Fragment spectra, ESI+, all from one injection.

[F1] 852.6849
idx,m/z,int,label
1,852.6826,1000,precursor
2,184.0725,739,C5H15NO4P+
Annotation: Likely formula C50H94NO7P ([M+H]+, ion C50H95NO7P+). Estimated probability 0.82. Retention 17.5 min.

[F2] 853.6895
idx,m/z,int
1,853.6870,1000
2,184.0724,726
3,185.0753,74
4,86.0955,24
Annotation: Likely the lipid PC O-42:4 (C50H94NO7P, [M+H]+). The selected precursor is its M+1 isotope peak. Estimated probability 0.77. Retention 17.5 min.

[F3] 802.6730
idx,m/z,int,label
1,184.0724,1000,C5H15NO4P+
2,802.6690,746,precursor
3,185.0762,33,
Annotation: Likely formula C46H92NO7P ([M+H]+, ion C46H93NO7P+). This scan alone may not settle the call. Estimated probability 0.89. Retention 17.8 min.

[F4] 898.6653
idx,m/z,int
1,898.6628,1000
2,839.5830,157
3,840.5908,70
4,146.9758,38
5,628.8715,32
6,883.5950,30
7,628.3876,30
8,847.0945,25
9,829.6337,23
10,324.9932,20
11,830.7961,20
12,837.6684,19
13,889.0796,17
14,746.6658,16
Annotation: Ion formula probably C52H94NNaO7P+. Retention 17.9 min.

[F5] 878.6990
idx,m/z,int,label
1,878.6956,1000,precursor
2,184.0724,598,C5H15NO4P+
3,693.4445,31,
4,185.0774,31,
5,197.0807,24,C10H13O4+
6,549.4846,19,
7,719.5826,16,
8,190.9362,16,
9,139.0756,15,
10,539.8257,15,
11,95.0851,15,
12,819.6276,14,
13,89.0590,13,
14,74.0965,12,
Annotation: Likely the lipid PC O-44:5 (C52H96NO7P, [M+H]+). Estimated probability 0.76. Retention 18.1 min.

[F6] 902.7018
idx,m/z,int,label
1,902.6978,1000,precursor
2,184.0723,596,C5H15NO4P+
3,573.4846,21,
4,86.0959,18,
5,613.4792,12,
Annotation: Tentatively the lipid PC O-46:7 (C54H96NO7P, [M+H]+). This scan alone may not settle the call. Estimated probability 0.63. Retention 18.2 min.

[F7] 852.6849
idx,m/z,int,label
1,852.6824,1000,precursor
2,184.0726,725,C5H15NO4P+
Annotation: Likely formula C50H94NO7P ([M+H]+, ion C50H95NO7P+). Estimated probability 0.82. Retention 18.2 min.

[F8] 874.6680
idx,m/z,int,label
1,874.6646,1000,precursor
2,815.5889,120,C47H85NaO7P+ (loss of C3H9N)
3,86.0963,25,C5H12N+
4,691.5940,17,
5,629.4740,14,
6,57.0343,12,C3H5O+
7,816.5955,11,
8,146.9803,9,
9,85.1010,8,C6H13+
10,669.6234,8,
11,71.0858,6,C5H11+
Annotation: Likely the lipid PC O-42:4 (C50H94NO7P, [M+Na]+). Another ion of the same compound would help confirm this. Estimated probability 0.76. Retention 18.2 min.

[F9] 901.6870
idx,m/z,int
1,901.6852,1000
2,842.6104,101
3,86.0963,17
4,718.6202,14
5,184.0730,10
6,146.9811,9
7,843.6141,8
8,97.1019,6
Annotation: Precursor loses C3H9N to 842.6104. Low-mass fragments fit 97.1019 C7H13+, 86.0963 C5H12N+. Retention 18.4 min.

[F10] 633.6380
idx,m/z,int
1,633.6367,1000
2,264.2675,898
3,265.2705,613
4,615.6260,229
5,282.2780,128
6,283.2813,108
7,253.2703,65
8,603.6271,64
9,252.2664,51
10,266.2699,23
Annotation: Likely the lipid Cer 42:1;O2 (C42H83NO3, [M+H-H2O]+). The selected precursor is its M+1 isotope peak. Estimated probability 0.72. Retention 18.5 min.

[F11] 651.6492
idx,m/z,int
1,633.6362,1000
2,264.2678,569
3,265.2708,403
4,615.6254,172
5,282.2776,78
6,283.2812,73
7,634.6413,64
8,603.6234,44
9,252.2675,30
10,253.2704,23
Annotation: Precursor loses H2O to 633.6362, 2 H2O to 615.6254. Retention 18.5 min.

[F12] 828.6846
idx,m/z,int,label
1,184.0728,1000,C5H15NO4P+
2,828.6833,449,precursor
Annotation: Likely formula C48H94NO7P ([M+H]+, ion C48H95NO7P+). Estimated probability 0.85. Retention 18.5 min.

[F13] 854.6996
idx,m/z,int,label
1,854.6975,1000,precursor
2,184.0726,813,C5H15NO4P+
3,185.0769,19,
4,86.0964,19,
Annotation: Likely formula C50H96NO7P ([M+H]+, ion C50H97NO7P+). Estimated probability 0.84. Retention 18.6 min.

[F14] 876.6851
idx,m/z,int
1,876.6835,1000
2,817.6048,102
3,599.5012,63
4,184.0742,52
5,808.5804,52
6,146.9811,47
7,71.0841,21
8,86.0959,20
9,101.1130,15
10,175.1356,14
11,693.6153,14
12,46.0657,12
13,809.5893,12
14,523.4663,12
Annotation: Low-mass fragments fit 86.0959 C5H12N+, 46.0657 C2H8N+. Retention 18.9 min.

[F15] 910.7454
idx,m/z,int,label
1,875.7111,1000,C57H95O6+ (loss of H2O + NH3)
2,876.7128,232,
3,595.4692,167,C39H63O4+
4,597.4846,140,C39H65O4+
5,261.2203,63,C18H29O+
6,46.0654,33,
7,317.2454,28,
8,596.4694,28,
9,857.6996,28,
10,599.4993,27,
11,263.2338,27,
12,259.2089,26,
13,243.2053,24,
14,593.4543,20,
Annotation: Ion formula probably C57H100NO7+. Retention 19.0 min.

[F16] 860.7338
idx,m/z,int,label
1,825.6928,1000,C53H93O6+ (loss of H2O + NH3)
2,261.2197,236,C18H29O+
3,597.4841,226,
4,600.5032,222,
5,826.6994,181,C53H94O6+•
6,547.4702,151,C35H63O4+
7,545.4561,98,C35H61O4+
8,571.4684,76,C37H63O4+
9,599.5011,57,C39H67O4+
10,243.2113,48,C18H27+
11,285.2401,47,
12,262.2260,45,
13,601.5071,45,
14,598.4885,38,
Annotation: Ion formula probably C53H98NO7+. Retention 19.1 min.

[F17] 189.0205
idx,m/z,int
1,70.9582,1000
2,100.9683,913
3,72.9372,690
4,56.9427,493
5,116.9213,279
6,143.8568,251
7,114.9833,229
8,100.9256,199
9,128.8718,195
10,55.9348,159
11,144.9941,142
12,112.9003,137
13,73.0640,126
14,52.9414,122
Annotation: Reads as inorganic or metal-containing ion. Estimated probability 0.65. Retention 20.1 min.

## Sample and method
Species: Homo sapiens
Mass spectrometer: 6545 Q-TOF LC/MS
Dataset: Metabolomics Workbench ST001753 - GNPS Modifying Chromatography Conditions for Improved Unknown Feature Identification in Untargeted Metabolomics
